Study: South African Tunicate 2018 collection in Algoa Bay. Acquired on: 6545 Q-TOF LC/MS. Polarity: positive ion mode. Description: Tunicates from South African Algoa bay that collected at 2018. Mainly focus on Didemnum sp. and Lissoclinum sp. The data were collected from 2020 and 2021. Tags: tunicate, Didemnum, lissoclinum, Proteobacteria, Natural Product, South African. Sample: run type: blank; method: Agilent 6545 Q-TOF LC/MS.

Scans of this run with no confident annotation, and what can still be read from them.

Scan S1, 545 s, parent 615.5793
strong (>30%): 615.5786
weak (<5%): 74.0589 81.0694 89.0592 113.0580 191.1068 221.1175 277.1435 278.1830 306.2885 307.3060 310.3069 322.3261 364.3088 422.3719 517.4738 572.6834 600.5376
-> Fragments with one fitting formula: 89.0592 C4H9O2+, 81.0694 C6H9+. Often a marker: 89.0592 (polyethylene glycol unit); isomers are possible. No formula scored well. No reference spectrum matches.

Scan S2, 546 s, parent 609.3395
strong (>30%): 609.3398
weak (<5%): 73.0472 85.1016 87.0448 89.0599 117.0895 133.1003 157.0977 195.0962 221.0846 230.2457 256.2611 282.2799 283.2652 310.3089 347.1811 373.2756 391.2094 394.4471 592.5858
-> Tentative composition C34H50NaO8+. This scan alone may not settle the call.

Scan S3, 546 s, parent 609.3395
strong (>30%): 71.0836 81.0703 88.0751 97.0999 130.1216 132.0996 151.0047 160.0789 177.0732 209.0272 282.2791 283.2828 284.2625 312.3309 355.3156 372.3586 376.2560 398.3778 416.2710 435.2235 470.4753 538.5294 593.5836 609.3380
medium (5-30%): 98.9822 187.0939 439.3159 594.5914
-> Tentative composition C34H50NaO8+. This scan alone may not settle the call. Much of the strong signal is not assigned to this ion.

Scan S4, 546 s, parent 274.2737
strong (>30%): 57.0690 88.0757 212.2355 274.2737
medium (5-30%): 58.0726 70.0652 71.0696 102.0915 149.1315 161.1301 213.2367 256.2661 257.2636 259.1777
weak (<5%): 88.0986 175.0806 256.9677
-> The ion is C16H36NO2+. This scan alone may not settle the call.

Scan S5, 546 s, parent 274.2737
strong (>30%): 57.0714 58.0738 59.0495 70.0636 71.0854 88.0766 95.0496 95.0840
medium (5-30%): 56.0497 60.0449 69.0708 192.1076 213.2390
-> The ion is C16H36NO2+. This scan alone may not settle the call.

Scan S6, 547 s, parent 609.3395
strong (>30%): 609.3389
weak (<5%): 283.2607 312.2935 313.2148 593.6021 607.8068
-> Tentative composition C34H50NaO8+. This scan alone may not settle the call.

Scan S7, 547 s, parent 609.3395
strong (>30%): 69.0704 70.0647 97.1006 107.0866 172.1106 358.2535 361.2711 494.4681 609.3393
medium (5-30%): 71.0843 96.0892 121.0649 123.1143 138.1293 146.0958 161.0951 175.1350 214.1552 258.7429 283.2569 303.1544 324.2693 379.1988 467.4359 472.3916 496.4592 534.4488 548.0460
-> Fragments with one fitting formula: 146.0958 C10H12N+, 121.0649 C8H9O+, 97.1006 C7H13+, 70.0647 C4H8N+, 69.0704 C5H9+. Often a marker: 70.0647 (proline immonium); isomers are possible. No formula scored well. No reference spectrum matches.

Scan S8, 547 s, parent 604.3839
strong (>30%): 207.1014 [C12H15O3+] 263.1645 [C16H23O3+ from *CCOC(=O)CCc1cc(C)c(O)c(C(C)(C)C)c1]
medium (5-30%): 87.0443 [C4H7O2+] 163.0737 177.1266 [C12H17O+ from *Cc1cc(C)c(O)c(C(C)(C)C)c1] 208.1049 264.1686 475.2322 [C26H35O8+] 476.2361 604.3828 [C34H54NO8+ precursor]
weak (<5%): 57.0701 121.0644 123.0776 133.0843 162.0989 178.1290 201.1116 218.1233 219.1409 221.1380 236.2349 264.2693 313.1624 347.2032 370.1683 532.3008 548.4179 591.4447
-> [M+NH4]+ of C34H50O8, probably Cc1cc(CCC(=O)OCCOCCOCCOC(=O)CCc2cc(C)c(O)c(C(C)(C)C)c2)cc(C(C)(C)C)c1O.
Candidates for C34H50O8 [M+NH4]+, with the chance of each: Cc1cc(CCC(=O)OCCOCCOCCOC(=O)CCc2cc(C)c(O)c(C(C)(C)C)c2)cc(C(C)(C)C)c1O, p=0.73 | Cc1cc(O)c(C(C)(C)C)cc1CCC(=O)OCCOCCOCCOC(=O)CCc1cc(C(C)(C)C)c(O)cc1C, p=0.05 | other, p=0.22

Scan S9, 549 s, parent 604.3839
strong (>30%): 207.1011 [C12H15O3+] 263.1634 [C16H23O3+ from *CCOC(=O)CCc1cc(C)c(O)c(C(C)(C)C)c1] 264.1666
medium (5-30%): 87.0443 [C4H7O2+] 177.1272 [C12H17O+ from *Cc1cc(C)c(O)c(C(C)(C)C)c1] 178.1303 208.1036 475.2313 [C26H35O8+] 476.2347 604.3816 [C34H54NO8+ precursor]
weak (<5%): 70.0484 85.1003 101.0582 121.0650 161.0950 163.0742 165.9837 180.9973 219.1358 237.2375 264.2669 265.1689 283.2628 292.2318 313.1592 534.3864 573.8211 590.3382
-> [M+NH4]+ of C34H50O8, probably Cc1cc(CCC(=O)OCCOCCOCCOC(=O)CCc2cc(C)c(O)c(C(C)(C)C)c2)cc(C(C)(C)C)c1O.
Candidates for C34H50O8 [M+NH4]+, with the chance of each: Cc1cc(CCC(=O)OCCOCCOCCOC(=O)CCc2cc(C)c(O)c(C(C)(C)C)c2)cc(C(C)(C)C)c1O, p=0.73 | Cc1cc(O)c(C(C)(C)C)cc1CCC(=O)OCCOCCOCCOC(=O)CCc1cc(C(C)(C)C)c(O)cc1C, p=0.05 | other, p=0.22

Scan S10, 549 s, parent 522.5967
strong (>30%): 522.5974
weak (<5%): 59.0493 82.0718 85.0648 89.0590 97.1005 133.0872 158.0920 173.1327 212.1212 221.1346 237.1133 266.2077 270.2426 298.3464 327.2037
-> The ion is C36H76N+. This scan alone may not settle the call.

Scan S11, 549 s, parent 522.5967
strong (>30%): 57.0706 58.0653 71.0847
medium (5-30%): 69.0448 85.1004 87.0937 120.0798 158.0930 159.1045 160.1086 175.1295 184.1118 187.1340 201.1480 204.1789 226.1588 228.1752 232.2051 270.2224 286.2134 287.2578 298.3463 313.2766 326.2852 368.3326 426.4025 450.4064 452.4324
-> Tentatively N,N-Didodecyl-1-dodecanamine, CCCCCCCCCCCCN(CCCCCCCCCCCC)CCCCCCCCCCCC or a related isomer (C36H75N, [M+H]+).

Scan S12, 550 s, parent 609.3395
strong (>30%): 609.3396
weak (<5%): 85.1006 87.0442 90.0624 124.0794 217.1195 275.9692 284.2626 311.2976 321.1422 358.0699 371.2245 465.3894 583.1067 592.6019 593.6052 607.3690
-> Tentative composition C34H50NaO8+. This scan alone may not settle the call.

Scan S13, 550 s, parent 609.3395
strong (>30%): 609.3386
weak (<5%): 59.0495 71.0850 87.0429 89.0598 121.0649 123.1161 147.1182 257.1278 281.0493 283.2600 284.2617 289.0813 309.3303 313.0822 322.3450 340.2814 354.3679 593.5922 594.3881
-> Tentative composition C34H50NaO8+. This scan alone may not settle the call.

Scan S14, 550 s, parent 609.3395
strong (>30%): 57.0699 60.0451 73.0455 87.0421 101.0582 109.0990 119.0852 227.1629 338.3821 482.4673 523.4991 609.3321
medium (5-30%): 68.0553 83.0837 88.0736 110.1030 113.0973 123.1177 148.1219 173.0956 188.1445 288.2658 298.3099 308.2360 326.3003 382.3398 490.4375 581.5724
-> Tentative composition C34H50NaO8+. This scan alone may not settle the call.

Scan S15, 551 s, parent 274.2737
strong (>30%): 274.2730 [C16H36NO2+ precursor]
medium (5-30%): 57.0709 58.0656 [C3H8N+] 69.0702 [C5H9+] 88.0755 [C4H10NO+] 106.0857 [C4H12NO2+] 156.1364 212.2393 256.2623 [C16H34NO+ (loss of H2O)] 257.2632 258.1289
weak (<5%): 71.0836 87.0433 [C4H7O2+]
-> Tentatively Lauryldiethanolamine, CCCCCCCCCCCCN(CCO)CCO or a related isomer (C16H35NO2, [M+H]+).
Candidates, with the chance of each: Lauryldiethanolamine, CCCCCCCCCCCCN(CCO)CCO as [M+H]+, p=0.44 | Palmitic acid, CCCCCCCCCCCCCCCC(=O)O as [M+NH4]+, p=0.05 | other, p=0.51

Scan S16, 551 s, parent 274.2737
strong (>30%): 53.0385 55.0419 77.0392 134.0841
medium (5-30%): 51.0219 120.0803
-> Tentative composition C16H36NO2+.

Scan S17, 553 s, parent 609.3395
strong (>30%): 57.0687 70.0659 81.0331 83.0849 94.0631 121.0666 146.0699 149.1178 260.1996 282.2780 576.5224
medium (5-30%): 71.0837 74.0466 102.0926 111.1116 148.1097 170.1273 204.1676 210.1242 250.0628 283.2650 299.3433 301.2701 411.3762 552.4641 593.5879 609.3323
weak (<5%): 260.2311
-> Fragments with one fitting formula: 149.1178 C7H17O3+, 83.0849 C6H11+, 70.0659 C4H8N+. Often a marker: 70.0659 (proline immonium); isomers are possible. No formula scored well. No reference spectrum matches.

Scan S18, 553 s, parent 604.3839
strong (>30%): 207.1017 [C12H15O3+] 263.1645 [C16H23O3+ from *CCOC(=O)CCc1cc(C)c(O)c(C(C)(C)C)c1]
medium (5-30%): 87.0435 [C4H7O2+] 177.1276 [C12H17O+ from *Cc1cc(C)c(O)c(C(C)(C)C)c1] 208.1051 264.1663 475.2310 [C26H35O8+] 604.3857 [C34H54NO8+ precursor]
weak (<5%): 97.0997 133.0837 163.0748 164.0749 178.1318 189.0887 203.1065 219.1399 236.2380 254.2521 255.2525 265.2700 292.3020 295.1483 313.1650 368.3593 476.2369 477.2436 532.2950 535.4681
-> [M+NH4]+ of C34H50O8, probably Cc1cc(CCC(=O)OCCOCCOCCOC(=O)CCc2cc(C)c(O)c(C(C)(C)C)c2)cc(C(C)(C)C)c1O.
Candidates for C34H50O8 [M+NH4]+, with the chance of each: Cc1cc(CCC(=O)OCCOCCOCCOC(=O)CCc2cc(C)c(O)c(C(C)(C)C)c2)cc(C(C)(C)C)c1O, p=0.73 | Cc1cc(O)c(C(C)(C)C)cc1CCC(=O)OCCOCCOCCOC(=O)CCc1cc(C(C)(C)C)c(O)cc1C, p=0.05 | other, p=0.22

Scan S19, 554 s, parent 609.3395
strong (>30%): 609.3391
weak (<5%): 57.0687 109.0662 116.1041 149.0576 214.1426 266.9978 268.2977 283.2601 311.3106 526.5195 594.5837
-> Tentative composition C34H50NaO8+. This scan alone may not settle the call.
